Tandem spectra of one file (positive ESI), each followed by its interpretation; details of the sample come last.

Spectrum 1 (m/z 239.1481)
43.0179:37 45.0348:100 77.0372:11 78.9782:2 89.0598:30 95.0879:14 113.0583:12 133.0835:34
Tentative composition C10H23O6+. The call may need more than this one scan.

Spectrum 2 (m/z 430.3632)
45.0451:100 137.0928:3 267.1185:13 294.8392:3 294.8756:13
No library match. Ranked ion formulas (unconfirmed): C23H48N3O4+ (score 0.27, explains 57%).

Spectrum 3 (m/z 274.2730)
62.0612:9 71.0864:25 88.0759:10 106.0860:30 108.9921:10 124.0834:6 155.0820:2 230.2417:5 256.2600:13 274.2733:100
Tentatively Lauryldiethanolamine, CCCCCCCCCCCCN(CCO)CCO or a related isomer (C16H35NO2, [M+H]+).
Peak formulas, by exact mass: 71.0864 C5H11+ | 88.0759 C4H10NO+ loss of C12H26O | 106.0860 C4H12NO2+ loss of C12H24 | 274.2733 C16H36NO2+ (precursor)
Candidates, with the chance of each: Lauryldiethanolamine, CCCCCCCCCCCCN(CCO)CCO as [M+H]+: 0.53 | Palmitic acid, CCCCCCCCCCCCCCCC(=O)O as [M+NH4]+: 0.16 | something else: 0.31

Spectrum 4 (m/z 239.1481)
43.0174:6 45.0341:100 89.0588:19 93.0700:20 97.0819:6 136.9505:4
Tentatively pentaethylene glycol, OCCOCCOCCOCCOCCO (C10H22O6, [M+H]+).
Peak formulas, by exact mass: 43.0174 C2H3O+ loss of C8H20O5 | 45.0341 C2H5O+ loss of C8H18O5 | 89.0588 C4H9O2+ loss of C6H14O4 | 93.0700 C7H9+ loss of C3H14O6
Candidates for C10H22O6 [M+H]+, with the chance of each: pentaethylene glycol, OCCOCCOCCOCCOCCO: 0.51 | something else: 0.49

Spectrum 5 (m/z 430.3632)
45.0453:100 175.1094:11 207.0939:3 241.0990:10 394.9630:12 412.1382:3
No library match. Ranked ion formulas (unconfirmed): C23H48N3O4+ (score 0.20, explains 57%).

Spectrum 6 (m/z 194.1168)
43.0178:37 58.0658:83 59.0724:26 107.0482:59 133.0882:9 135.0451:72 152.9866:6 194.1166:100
Tentatively (4-carboxyphenyl)methyl-trimethylazanium, C[N+](C)(C)Cc1ccc(C(=O)O)cc1 (C11H16NO2, [M]+).
Peak formulas, by exact mass: 43.0178 C2H3O+ loss of C9H13NO | 58.0658 C3H8N+ loss of C8H8O2 | 107.0482 C7H7O+ loss of C4H9NO | 194.1166 C11H16NO2+ (precursor)
Candidates for C11H16NO2 [M]+, with the chance of each: (4-carboxyphenyl)methyl-trimethylazanium, C[N+](C)(C)Cc1ccc(C(=O)O)cc1: 0.53 | (3-carboxyphenyl)methyl-trimethylazanium, C[N+](C)(C)Cc1cccc(C(=O)O)c1: 0.06 | something else: 0.41

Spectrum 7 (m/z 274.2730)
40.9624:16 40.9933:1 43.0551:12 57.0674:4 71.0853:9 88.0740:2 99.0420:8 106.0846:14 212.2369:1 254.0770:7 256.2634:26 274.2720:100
The ion is C16H36NO2+.

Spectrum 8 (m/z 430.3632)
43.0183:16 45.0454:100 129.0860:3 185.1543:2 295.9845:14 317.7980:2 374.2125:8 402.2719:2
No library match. Ranked ion formulas (unconfirmed): C23H48N3O4+ (score 0.44, explains 56%). Low-mass fragments fit 43.0183 C2H3O+.

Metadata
Source: Homo sapiens
Acquired on: 6545 Q-TOF LC/MS
Dataset: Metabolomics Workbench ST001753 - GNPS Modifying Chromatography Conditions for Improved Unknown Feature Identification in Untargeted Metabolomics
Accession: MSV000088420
